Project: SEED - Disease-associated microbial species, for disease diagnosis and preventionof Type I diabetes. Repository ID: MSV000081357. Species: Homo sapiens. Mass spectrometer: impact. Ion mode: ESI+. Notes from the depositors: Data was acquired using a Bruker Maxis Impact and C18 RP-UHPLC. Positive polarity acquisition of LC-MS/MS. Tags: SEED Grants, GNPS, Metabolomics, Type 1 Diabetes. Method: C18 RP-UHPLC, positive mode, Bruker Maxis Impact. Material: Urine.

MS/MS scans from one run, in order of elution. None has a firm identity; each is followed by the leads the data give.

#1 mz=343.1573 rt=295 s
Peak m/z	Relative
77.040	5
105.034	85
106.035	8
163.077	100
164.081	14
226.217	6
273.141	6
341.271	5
Likely Di(propylene glycol) dibenzoate, CC(COCC(C)OC(=O)c1ccccc1)OC(=O)c1ccccc1 or a close isomer (C20H22O5, [M+H]+). Class: Benzene and substituted derivatives.
Assigned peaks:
77.040 C6H5+
105.034 C7H5O+
163.077 C10H11O2+
Possible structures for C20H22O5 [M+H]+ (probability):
0.41 Di(propylene glycol) dibenzoate, CC(COCC(C)OC(=O)c1ccccc1)OC(=O)c1ccccc1
0.11 2-(2-benzoyloxypropoxy)propyl benzoate, CC(COC(=O)c1ccccc1)OCC(C)OC(=O)c1ccccc1
0.10 3-(3-benzoyloxypropoxy)propyl benzoate, O=C(OCCCOCCCOC(=O)c1ccccc1)c1ccccc1
0.09 2-(1-benzoyloxypropan-2-yloxy)propyl benzoate, CC(COC(=O)c1ccccc1)OC(C)COC(=O)c1ccccc1
0.29 none of these

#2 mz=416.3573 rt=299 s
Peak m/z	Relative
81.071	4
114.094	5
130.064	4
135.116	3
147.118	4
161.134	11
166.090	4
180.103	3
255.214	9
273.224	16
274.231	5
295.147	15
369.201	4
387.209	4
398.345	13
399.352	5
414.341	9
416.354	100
Likely Tomatidine, CC1CCC2(NC1)OC1CC3C4CCC5CC(O)CCC5(C)C4CCC3(C)C1C2C or a close isomer (C27H45NO2, [M+H]+). This scan alone may not settle the call.
Assigned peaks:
81.071 C6H9+
130.064 C9H8N+
135.116 C10H15+
147.118 C11H15+
161.134 C12H17+
180.103 C10H14NO2+
255.214 C19H27+
273.224 C19H29O+
398.345 C27H44NO+ (H2O lost)
416.354 C27H46NO2+ precursor
Possible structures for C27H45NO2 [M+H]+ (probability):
0.42 Tomatidine, CC1CCC2(NC1)OC1CC3C4CCC5CC(O)CCC5(C)C4CCC3(C)C1C2C
0.06 COC1CCC2C(CCC3C2CCC2(C)C3CC3OC4(CCC(C)CN4)C(C)C32)C1
0.04 CC1=C(CCC(C)CN)OC2CC3C4CCC5CC(O)CCC5(C)C4CCC3(C)C12
0.48 none of these

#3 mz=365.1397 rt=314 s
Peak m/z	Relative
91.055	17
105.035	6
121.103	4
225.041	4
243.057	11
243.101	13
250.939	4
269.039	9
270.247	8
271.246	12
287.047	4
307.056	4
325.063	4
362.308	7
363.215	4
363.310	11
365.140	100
Tentative composition C20H22NaO5+. Another ion of the same compound would help confirm this.

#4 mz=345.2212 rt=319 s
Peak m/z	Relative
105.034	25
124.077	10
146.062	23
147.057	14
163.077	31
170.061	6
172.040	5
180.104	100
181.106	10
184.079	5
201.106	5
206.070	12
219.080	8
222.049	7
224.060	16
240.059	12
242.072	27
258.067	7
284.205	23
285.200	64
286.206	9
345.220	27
Tentative composition C20H29N2O3+. This scan alone may not settle the call. Much of the strong signal is not assigned to this ion.

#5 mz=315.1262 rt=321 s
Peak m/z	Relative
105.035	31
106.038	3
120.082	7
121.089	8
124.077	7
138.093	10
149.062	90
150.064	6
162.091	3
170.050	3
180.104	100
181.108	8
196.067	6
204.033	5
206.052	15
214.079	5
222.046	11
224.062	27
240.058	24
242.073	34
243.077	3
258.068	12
Tentative composition C18H19O5+. This scan alone may not settle the call.
Assigned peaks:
105.035 C7H5O+
149.062 C9H9O2+

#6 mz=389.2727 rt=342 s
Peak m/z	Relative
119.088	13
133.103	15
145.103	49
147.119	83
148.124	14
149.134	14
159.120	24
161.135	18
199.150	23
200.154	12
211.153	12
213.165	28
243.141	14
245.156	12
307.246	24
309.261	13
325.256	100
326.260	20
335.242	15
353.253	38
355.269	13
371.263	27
Tentative composition C24H37O4+. This scan alone may not settle the call.

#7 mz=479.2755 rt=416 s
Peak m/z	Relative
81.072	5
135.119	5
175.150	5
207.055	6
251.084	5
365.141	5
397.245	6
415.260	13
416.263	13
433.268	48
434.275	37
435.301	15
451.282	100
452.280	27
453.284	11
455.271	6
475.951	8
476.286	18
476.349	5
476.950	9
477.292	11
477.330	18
Neutral losses: CO to 451.282, CH2O2 to 433.268, CH2O2 + H2O to 415.260. Ranked ion formulas (unconfirmed): C25H39N2O7+, score 0.37.

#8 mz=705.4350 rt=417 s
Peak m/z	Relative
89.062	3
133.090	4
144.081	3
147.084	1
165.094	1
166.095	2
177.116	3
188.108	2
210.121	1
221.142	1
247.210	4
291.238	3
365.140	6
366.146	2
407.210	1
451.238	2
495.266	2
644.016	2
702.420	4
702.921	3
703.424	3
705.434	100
Low-mass fragments fit 89.062 C4H9O2+. Often a marker: 89.062 (polyethylene glycol unit); isomers are possible.

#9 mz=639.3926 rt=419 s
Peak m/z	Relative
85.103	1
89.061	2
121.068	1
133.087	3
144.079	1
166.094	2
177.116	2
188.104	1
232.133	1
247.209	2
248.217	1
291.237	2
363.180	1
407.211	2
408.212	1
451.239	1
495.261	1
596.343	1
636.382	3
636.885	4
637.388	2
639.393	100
Low-mass fragments fit 89.061 C4H9O2+, 85.103 C6H13+. Often a marker: 89.061 (polyethylene glycol unit); isomers are possible.

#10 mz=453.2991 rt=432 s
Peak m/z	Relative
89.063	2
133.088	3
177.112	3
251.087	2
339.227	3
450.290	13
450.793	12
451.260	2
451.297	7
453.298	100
Composition C27H42NaO4+; not identified further. Another ion of the same compound would help confirm this.

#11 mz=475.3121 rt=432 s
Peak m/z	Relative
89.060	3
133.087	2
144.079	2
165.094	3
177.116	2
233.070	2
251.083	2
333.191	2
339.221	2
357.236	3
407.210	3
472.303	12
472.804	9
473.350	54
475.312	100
Tentative composition C27H43N2O5+. The call may need more than this one scan.

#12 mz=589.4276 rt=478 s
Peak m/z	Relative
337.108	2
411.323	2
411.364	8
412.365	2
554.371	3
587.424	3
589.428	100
Tentative composition C30H62NaO9+. Another ion of the same compound would help confirm this.

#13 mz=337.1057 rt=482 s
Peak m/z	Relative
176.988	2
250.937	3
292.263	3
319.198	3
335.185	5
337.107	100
Tentative composition C18H18NaO5+. Another ion of the same compound would help confirm this.

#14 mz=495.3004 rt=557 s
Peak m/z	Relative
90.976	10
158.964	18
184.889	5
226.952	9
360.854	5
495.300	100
Composition C29H45NaO3P+; not identified further. Another ion of the same compound would help confirm this.

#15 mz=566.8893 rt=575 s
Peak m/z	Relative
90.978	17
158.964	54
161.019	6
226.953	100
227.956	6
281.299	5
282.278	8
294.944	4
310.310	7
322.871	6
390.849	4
Reads as inorganic or metal-containing ion.

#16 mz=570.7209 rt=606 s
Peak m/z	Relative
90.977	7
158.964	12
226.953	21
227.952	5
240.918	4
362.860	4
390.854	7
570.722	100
Reads as inorganic or metal-containing ion.

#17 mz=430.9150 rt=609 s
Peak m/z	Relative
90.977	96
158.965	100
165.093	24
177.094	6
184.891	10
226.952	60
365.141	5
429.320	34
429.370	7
Reads as salt cluster ion (C6H6O12Na7+).

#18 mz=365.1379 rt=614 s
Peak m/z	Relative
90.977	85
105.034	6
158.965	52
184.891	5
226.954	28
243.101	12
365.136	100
Tentative composition C20H22NaO5+. This scan alone may not settle the call. Much of the strong signal is not assigned to this ion.

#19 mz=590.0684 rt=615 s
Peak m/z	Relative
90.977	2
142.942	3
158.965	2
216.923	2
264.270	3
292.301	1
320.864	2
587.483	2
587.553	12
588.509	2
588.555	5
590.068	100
Reads as inorganic or metal-containing ion.

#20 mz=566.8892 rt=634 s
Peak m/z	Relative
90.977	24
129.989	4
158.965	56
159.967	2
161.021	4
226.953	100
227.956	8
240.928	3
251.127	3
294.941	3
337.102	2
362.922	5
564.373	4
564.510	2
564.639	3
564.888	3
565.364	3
Reads as inorganic or metal-containing ion.

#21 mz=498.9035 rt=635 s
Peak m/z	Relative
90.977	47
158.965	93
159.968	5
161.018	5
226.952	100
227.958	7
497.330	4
Reads as salt cluster ion (C7H3O10F6Na6+).

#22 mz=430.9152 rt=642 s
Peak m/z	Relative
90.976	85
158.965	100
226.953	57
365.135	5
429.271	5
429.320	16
Reads as inorganic or metal-containing ion.
